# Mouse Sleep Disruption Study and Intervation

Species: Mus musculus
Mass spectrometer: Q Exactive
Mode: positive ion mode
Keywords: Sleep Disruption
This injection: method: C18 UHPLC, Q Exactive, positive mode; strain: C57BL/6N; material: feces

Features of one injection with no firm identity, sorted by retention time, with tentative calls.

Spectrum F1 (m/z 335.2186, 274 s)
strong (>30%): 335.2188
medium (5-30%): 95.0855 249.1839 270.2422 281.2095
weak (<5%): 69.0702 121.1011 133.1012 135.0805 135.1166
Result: Ion C18H32NaO4+, likely [M+Na]+ of C18H32O4; structure open. A better scan would help confirm this. (p = 0.76).
Peaks:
  69.0702 C5H9+
  95.0855 C7H11+
  121.1011 C9H13+
  133.1012 C10H13+
  135.0805 C9H11O+
  135.1166 C10H15+
  249.1839 C16H25O2+ (C2H7NaO2 lost)
  335.2188 C18H32NaO4+ precursor

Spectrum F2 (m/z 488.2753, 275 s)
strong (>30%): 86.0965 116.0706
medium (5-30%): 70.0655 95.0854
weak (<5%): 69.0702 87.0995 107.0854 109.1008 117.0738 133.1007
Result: Ion formula probably C26H38N3O6+. (p = 0.88).
Peaks:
  70.0655 C4H8N+
  86.0965 C5H12N+
  95.0854 C7H11+
  116.0706 C5H10NO2+

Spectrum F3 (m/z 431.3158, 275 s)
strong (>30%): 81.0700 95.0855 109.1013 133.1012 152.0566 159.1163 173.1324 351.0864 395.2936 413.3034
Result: Ion formula C27H43O4+; adduct and structure open. (p = 0.94).
Peaks:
  81.0700 C6H9+
  95.0855 C7H11+
  109.1013 C8H13+
  133.1012 C10H13+
  159.1163 C12H15+
  173.1324 C13H17+
  395.2936 C27H39O2+ (2 H2O lost)
  413.3034 C27H41O3+ (H2O lost)

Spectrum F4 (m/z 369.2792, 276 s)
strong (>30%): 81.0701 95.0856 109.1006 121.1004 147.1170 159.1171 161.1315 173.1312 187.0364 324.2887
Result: Ion formula C25H37O2+; adduct and structure open. (p = 0.98).
Peaks:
  81.0701 C6H9+
  95.0856 C7H11+
  109.1006 C8H13+
  121.1004 C9H13+
  147.1170 C11H15+
  159.1171 C12H15+
  161.1315 C12H17+

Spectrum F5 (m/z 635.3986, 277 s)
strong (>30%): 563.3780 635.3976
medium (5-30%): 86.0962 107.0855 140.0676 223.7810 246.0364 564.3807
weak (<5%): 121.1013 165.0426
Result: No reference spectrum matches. Formula: undetermined. Fragments with one fitting formula: 121.1013 C9H13+, 107.0855 C8H11+, 86.0962 C5H12N+. Often a marker: 86.0962 (leucine or isoleucine immonium); isomers are possible.

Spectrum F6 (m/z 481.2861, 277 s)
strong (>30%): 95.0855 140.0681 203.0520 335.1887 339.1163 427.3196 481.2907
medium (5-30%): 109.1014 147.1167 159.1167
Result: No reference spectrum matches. Formula: undetermined. Fragments with one fitting formula: 159.1167 C12H15+, 147.1167 C11H15+, 109.1014 C8H13+, 95.0855 C7H11+.

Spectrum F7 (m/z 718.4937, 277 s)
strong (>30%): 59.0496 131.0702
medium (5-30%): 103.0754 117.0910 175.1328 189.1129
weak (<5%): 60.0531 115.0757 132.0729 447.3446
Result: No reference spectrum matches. Candidate ion formulas, none certain: C34H72NO14+ (73% of fragment height). Fragments with one fitting formula: 103.0754 C5H11O2+, 59.0496 C3H7O+.

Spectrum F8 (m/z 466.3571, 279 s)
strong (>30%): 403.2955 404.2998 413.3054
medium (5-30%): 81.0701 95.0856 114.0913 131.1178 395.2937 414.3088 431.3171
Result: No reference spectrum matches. Formula: undetermined. Fragments with one fitting formula: 95.0856 C7H11+, 81.0701 C6H9+.

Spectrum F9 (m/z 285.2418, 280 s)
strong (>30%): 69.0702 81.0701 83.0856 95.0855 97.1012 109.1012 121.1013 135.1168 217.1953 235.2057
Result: Ion formula C17H33O3+; adduct and structure open. (p = 1.00).
Peaks:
  69.0702 C5H9+
  81.0701 C6H9+
  83.0856 C6H11+
  95.0855 C7H11+ (C10H22O3 lost)
  97.1012 C7H13+ (C10H20O3 lost)
  109.1012 C8H13+ (C9H20O3 lost)
  121.1013 C9H13+ (C8H20O3 lost)
  135.1168 C10H15+ (C7H18O3 lost)
  217.1953 C16H25+ (CH8O3 lost)
  235.2057 C16H27O+ (CH6O2 lost)

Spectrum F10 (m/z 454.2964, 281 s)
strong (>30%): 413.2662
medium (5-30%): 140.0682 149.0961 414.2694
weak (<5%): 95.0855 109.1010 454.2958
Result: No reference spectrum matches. Candidate ion formulas, none certain: C28H40NO4+ (63% of fragment height). Fragments with one fitting formula: 149.0961 C10H13O+.

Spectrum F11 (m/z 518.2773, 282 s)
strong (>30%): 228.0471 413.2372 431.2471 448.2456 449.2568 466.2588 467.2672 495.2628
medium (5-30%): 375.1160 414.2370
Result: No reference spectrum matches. Formula: undetermined.

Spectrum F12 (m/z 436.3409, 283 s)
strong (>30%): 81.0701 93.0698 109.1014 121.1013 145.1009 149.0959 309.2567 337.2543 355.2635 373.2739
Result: Ion C26H46NO4+, likely [M+NH4]+ of C26H42O4; structure open. (p = 0.87).
Ranked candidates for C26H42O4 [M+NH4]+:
  CCOC(=O)CCC(C)C1CCC2C3CCC4CC(O)CCC4(C)C3CC(=O)C12C (in silico), p=13%
  COC(=O)CCC(C)C1CCC2C3CCC4CC(OC)CCC4(C)C3CC(=O)C12C, p=6%
  not listed, p=81%
Peaks:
  81.0701 C6H9+
  93.0698 C7H9+
  109.1014 C8H13+
  121.1013 C9H13+
  145.1009 C11H13+
  149.0959 C10H13O+
  309.2567 C23H33+ (C3H13NO4 lost)
  337.2543 C24H33O+ (C2H13NO3 lost)
  355.2635 C24H35O2+ (C2H11NO2 lost)
  373.2739 C24H37O3+ (C2H9NO lost)

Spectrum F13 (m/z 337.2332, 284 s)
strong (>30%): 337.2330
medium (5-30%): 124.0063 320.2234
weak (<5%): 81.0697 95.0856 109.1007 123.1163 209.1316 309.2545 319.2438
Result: Ion formula probably C18H34NaO4+. A better scan would help confirm this. (p = 0.56).
Ranked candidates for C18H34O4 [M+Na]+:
  18-hydroxy-(9,10)-epoxy-octadecanoate, O=C(O)CCCCCCCC1OC1CCCCCCCCO, p=12%
  8-hydroxy-8-(3-octyloxiran-2-yl)octanoic acid, CCCCCCCCC1OC1C(O)CCCCCCC(=O)O, p=3%
  not listed, p=85%
Peaks:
  81.0697 C6H9+
  95.0856 C7H11+
  109.1007 C8H13+
  123.1163 C9H15+
  337.2330 C18H34NaO4+ precursor

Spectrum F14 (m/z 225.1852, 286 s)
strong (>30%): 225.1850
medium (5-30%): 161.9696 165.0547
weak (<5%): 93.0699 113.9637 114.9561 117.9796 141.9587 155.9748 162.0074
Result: Ion C14H25O2+, likely [M+H]+ of C14H24O2; structure open.

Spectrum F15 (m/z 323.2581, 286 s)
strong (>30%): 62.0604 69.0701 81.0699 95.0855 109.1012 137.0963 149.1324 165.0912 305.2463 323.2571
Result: Ion formula C20H35O3+; adduct and structure open. (p = 1.00).
Peaks:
  69.0701 C5H9+
  81.0699 C6H9+
  95.0855 C7H11+
  109.1012 C8H13+
  137.0963 C9H13O+ (C11H22O2 lost)
  149.1324 C11H17+ (C9H18O3 lost)
  165.0912 C10H13O2+ (C10H22O lost)
  305.2463 C20H33O2+ (H2O lost)
  323.2571 C20H35O3+ precursor

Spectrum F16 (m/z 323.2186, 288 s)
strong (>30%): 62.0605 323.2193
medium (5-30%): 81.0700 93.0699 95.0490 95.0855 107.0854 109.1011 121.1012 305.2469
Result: Ion C17H32NaO4+, likely [M+Na]+ of C17H32O4; structure open. Class: Fatty Acyls. Another ion of the same compound would help confirm this. (p = 0.85).
Peaks:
  81.0700 C6H9+
  93.0699 C7H9+
  95.0490 C6H7O+
  95.0855 C7H11+
  107.0854 C8H11+
  109.1011 C8H13+
  121.1012 C9H13+
  323.2193 C17H32NaO4+ precursor

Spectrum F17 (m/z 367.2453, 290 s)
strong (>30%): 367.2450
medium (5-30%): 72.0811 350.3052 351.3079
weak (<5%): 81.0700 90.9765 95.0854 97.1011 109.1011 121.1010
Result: Ion formula C19H36NaO5+; adduct and structure open.

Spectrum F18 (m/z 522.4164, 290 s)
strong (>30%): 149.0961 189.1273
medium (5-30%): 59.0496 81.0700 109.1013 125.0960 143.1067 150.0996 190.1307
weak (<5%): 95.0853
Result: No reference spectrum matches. Candidate ion formulas, none certain: C31H56NO5+ (91% of fragment height). Fragments with one fitting formula: 149.0961 C10H13O+, 109.1013 C8H13+, 81.0700 C6H9+, 59.0496 C3H7O+.

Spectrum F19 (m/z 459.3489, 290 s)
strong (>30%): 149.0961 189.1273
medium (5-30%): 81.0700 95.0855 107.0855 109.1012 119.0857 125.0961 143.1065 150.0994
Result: Ion formula probably C29H47O4+. (p = 0.74).
Peaks:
  81.0700 C6H9+
  95.0855 C7H11+
  107.0855 C8H11+
  109.1012 C8H13+
  119.0857 C9H11+
  125.0961 C8H13O+
  143.1065 C8H15O2+
  149.0961 C10H13O+
  189.1273 C13H17O+

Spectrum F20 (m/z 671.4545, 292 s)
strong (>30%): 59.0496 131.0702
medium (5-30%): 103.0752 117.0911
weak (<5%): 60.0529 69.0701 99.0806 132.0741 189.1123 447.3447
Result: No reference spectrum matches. Formula: undetermined. Fragments with one fitting formula: 117.0911 C6H13O2+, 59.0496 C3H7O+.

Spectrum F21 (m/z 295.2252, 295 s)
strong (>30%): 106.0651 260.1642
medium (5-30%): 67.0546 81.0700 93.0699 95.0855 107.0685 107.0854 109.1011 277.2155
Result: Ion formula C18H31O3+; adduct and structure open. Some main peaks are unassigned, so the spectrum may be mixed.

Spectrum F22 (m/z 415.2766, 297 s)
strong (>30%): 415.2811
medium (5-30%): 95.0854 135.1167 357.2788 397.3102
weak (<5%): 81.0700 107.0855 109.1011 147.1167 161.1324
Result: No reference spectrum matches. Formula: undetermined. Fragments with one fitting formula: 161.1324 C12H17+, 147.1167 C11H15+, 135.1167 C10H15+, 109.1011 C8H13+, 107.0855 C8H11+, 95.0854 C7H11+, 81.0700 C6H9+.

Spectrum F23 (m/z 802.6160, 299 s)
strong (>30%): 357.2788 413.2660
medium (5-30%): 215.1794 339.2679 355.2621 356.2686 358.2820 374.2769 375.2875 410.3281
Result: Ion formula probably C48H84NO8+. Another ion of the same compound would help confirm this. (p = 0.61).
Peaks:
  215.1794 C16H23+
  339.2679 C24H35O+
  355.2621 C24H35O2+
  357.2788 C24H37O2+
  375.2875 C24H39O3+
  410.3281 C24H44NO4+

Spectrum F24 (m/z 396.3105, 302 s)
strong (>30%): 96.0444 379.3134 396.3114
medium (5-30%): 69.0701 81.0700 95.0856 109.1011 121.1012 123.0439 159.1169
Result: Ion formula probably C23H42NO4+. (p = 0.54).
Peaks:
  69.0701 C5H9+
  81.0700 C6H9+
  95.0856 C7H11+
  96.0444 C5H6NO+
  109.1011 C8H13+
  121.1012 C9H13+
  123.0439 C7H7O2+
  159.1169 C12H15+
  396.3114 C23H42NO4+ precursor

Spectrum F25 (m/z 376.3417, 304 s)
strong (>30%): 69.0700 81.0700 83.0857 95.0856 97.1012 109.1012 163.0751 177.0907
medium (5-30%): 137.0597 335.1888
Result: Ion C21H46NO4+, likely [M+NH4]+ of C21H42O4; structure open. A better scan would help confirm this. (p = 0.85).
Peaks:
  69.0700 C5H9+
  81.0700 C6H9+
  83.0857 C6H11+
  95.0856 C7H11+
  97.1012 C7H13+
  109.1012 C8H13+

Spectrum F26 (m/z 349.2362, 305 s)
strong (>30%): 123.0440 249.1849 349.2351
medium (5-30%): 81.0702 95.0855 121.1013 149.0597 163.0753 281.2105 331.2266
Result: Ion formula probably C21H33O4+. A better scan would help confirm this. (p = 0.71).
Peaks:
  81.0702 C6H9+
  95.0855 C7H11+
  121.1013 C9H13+
  123.0440 C7H7O2+
  149.0597 C9H9O2+
  163.0753 C10H11O2+ (C11H22O2 lost)
  249.1849 C16H25O2+ (C5H8O2 lost)
  281.2105 C17H29O3+ (C4H4O lost)
  331.2266 C21H31O3+ (H2O lost)
  349.2351 C21H33O4+ precursor

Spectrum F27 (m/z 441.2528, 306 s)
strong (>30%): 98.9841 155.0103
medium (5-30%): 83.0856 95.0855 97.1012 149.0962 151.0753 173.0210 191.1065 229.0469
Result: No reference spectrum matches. Candidate ion formulas, none certain: C20H43O6P2+ (95% of fragment height). Fragments with one fitting formula: 149.0962 C10H13O+, 97.1012 C7H13+, 95.0855 C7H11+, 83.0856 C6H11+.

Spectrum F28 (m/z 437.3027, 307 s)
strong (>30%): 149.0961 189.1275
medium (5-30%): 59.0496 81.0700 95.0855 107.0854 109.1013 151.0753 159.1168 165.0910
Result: Ion C27H42NaO3+, likely [M+Na]+ of C27H42O3; structure open. (p = 0.77).
Peaks:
  59.0496 C3H7O+
  81.0700 C6H9+
  95.0855 C7H11+
  107.0854 C8H11+
  109.1013 C8H13+
  149.0961 C10H13O+
  151.0753 C9H11O2+
  159.1168 C12H15+
  165.0910 C10H13O2+
  189.1275 C13H17O+

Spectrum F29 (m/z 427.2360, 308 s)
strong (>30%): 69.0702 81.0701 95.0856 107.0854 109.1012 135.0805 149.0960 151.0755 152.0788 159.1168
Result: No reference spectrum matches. Formula: undetermined. Fragments with one fitting formula: 159.1168 C12H15+, 135.0805 C9H11O+, 109.1012 C8H13+, 107.0854 C8H11+, 95.0856 C7H11+, 81.0701 C6H9+, 69.0702 C5H9+.

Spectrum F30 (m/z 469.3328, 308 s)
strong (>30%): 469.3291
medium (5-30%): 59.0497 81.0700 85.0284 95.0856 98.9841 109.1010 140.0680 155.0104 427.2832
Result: Ion formula C30H45O4+; adduct and structure open. A better scan would help confirm this. (p = 0.90).
Peaks:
  59.0497 C3H7O+
  81.0700 C6H9+
  85.0284 C4H5O2+
  95.0856 C7H11+
  109.1010 C8H13+
  427.2832 C27H39O4+ (C3H6 lost)
  469.3291 C30H45O4+ precursor

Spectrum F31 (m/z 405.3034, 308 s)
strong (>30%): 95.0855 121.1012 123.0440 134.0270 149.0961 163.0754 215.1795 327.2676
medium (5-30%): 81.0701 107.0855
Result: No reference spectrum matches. Formula: undetermined. Fragments with one fitting formula: 149.0961 C10H13O+, 121.1012 C9H13+, 107.0855 C8H11+, 95.0855 C7H11+, 81.0701 C6H9+.

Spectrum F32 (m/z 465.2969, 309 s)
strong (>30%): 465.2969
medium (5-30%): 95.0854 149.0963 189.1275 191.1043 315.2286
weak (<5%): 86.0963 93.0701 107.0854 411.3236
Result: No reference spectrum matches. Formula: undetermined. Fragments with one fitting formula: 149.0963 C10H13O+, 107.0854 C8H11+, 95.0854 C7H11+, 93.0701 C7H9+, 86.0963 C5H12N+.

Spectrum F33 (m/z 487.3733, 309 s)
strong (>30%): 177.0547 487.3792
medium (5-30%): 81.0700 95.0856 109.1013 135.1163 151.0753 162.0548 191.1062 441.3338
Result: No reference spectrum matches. Formula: undetermined. Neutral losses: C2H6O to 441.3338. Fragments with one fitting formula: 135.1163 C10H15+, 109.1013 C8H13+, 95.0856 C7H11+, 81.0700 C6H9+.
